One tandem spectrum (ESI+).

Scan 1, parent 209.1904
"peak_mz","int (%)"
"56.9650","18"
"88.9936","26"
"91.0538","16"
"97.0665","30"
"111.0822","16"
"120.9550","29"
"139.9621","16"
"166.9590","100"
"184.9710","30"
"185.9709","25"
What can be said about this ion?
No formula scored well. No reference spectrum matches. It comes off at 42 s.

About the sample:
Source: Pseudomonas aeruginosa
Instrument: timsTOF Pro
Medium: LB medium
Time: grown to OD600 about 2
Material: bacterial cell pellet
Method: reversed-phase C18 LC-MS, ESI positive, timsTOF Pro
Strain: isolate ZG302383
Extract: methanol
Project: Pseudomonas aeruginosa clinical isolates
Keywords: Pseudomonas aeruginosa
